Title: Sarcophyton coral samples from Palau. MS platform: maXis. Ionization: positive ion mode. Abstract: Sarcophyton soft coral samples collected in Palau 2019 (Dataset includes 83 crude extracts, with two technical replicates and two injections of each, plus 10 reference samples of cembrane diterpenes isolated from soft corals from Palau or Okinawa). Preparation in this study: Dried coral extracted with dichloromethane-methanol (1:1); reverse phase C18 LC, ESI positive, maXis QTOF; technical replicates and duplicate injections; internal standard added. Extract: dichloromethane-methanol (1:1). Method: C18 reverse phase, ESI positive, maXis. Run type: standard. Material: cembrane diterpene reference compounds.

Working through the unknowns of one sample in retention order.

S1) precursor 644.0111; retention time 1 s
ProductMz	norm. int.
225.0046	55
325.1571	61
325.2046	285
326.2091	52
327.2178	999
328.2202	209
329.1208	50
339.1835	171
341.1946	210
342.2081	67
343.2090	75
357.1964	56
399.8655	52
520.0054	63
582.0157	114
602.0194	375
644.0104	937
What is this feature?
Reads as inorganic or metal-containing ion. A better scan would help confirm this.

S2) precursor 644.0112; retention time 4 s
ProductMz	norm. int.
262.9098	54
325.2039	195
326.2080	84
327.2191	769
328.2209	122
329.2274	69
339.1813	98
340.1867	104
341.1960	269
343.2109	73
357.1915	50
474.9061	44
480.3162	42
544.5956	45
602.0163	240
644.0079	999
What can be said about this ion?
Reads as inorganic or metal-containing ion. A better scan would help confirm this.

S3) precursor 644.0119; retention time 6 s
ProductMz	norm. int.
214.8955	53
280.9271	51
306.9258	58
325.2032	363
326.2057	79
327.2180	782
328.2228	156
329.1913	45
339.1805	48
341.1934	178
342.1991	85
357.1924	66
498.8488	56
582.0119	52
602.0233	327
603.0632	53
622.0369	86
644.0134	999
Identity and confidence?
Reads as inorganic or metal-containing ion. A better scan would help confirm this.

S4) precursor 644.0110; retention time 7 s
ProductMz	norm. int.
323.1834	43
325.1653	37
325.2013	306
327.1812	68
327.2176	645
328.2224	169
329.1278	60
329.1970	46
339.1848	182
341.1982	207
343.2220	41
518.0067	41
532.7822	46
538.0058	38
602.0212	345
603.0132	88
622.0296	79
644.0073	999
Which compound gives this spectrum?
Reads as inorganic or metal-containing ion. A better scan would help confirm this.

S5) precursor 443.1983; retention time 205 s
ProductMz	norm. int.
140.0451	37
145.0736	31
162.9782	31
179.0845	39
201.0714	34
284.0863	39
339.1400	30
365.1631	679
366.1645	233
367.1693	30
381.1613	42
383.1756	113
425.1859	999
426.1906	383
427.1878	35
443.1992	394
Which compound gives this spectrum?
Mass differences fit H2O to 425.1859, C2H4O2 to 383.1756.

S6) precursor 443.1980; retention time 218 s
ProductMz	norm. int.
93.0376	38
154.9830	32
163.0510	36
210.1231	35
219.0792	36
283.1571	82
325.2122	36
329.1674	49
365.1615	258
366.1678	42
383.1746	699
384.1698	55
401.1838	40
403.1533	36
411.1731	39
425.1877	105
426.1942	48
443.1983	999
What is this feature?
Mass differences fit H2O to 425.1877. Fragments: 383.1746 C25H23N2O2+, 163.0510 C8H7N2O2+. Tentative composition C27H27N2O4+.

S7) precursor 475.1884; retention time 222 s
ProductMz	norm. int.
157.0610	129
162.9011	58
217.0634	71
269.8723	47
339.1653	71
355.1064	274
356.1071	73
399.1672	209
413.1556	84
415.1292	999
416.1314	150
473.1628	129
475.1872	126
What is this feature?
Fragments with one fitting formula: 157.0610 C6H9N2O3+. Tentative formulas, best first: C22H32N2NaO6S+ (score 0.21, explains 68%).

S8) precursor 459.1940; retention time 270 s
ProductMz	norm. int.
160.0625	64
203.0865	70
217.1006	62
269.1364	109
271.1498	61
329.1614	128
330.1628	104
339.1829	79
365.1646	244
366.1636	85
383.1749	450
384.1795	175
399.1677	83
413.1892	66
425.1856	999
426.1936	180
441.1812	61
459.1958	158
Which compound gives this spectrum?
Tentative formulas, best first: C22H32N2NaO5S+ (score 0.09, explains 89%).

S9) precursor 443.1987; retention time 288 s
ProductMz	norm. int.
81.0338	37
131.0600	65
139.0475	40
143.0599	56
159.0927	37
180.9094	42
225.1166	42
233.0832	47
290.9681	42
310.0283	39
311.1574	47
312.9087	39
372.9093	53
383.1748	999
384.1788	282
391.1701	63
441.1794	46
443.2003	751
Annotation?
Fragments with one fitting formula: 143.0599 C9H7N2+, 131.0600 C8H7N2+.

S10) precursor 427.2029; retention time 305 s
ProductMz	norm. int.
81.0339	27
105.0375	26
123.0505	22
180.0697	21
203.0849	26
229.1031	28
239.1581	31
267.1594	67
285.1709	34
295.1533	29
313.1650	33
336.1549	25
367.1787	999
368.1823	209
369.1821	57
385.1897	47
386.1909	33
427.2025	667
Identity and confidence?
Tentative composition C24H28FN2O4+. A better scan would help confirm this.

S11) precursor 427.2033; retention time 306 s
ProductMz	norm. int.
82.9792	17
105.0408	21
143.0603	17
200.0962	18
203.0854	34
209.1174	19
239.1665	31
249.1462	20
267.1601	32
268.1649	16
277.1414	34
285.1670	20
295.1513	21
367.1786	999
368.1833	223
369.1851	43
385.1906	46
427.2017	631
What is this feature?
Tentative composition C24H28FN2O4+. A better scan would help confirm this.

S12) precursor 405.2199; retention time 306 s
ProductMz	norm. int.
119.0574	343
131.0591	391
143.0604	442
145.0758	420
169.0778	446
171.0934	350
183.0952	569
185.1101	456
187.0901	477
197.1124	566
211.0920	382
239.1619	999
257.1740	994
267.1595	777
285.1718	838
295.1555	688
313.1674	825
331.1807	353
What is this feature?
Fragments with one fitting formula: 145.0758 C9H9N2+, 143.0604 C9H7N2+.

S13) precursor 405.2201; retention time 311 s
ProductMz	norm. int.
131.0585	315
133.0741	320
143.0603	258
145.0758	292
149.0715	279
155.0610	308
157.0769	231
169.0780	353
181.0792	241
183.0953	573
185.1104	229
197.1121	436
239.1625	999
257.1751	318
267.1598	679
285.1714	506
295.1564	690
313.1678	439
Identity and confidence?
Fragments with one fitting formula: 145.0758 C9H9N2+, 143.0603 C9H7N2+.

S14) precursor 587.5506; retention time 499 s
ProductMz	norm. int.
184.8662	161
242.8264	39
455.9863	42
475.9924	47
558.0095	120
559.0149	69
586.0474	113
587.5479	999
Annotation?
Reads as inorganic or metal-containing ion. A better scan would help confirm this.

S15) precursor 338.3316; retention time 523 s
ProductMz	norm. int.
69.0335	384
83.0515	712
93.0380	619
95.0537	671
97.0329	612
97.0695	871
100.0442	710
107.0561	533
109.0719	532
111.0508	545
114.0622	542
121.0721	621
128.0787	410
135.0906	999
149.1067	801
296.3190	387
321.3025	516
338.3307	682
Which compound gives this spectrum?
Fragments with one fitting formula: 69.0335 C4H5O+.
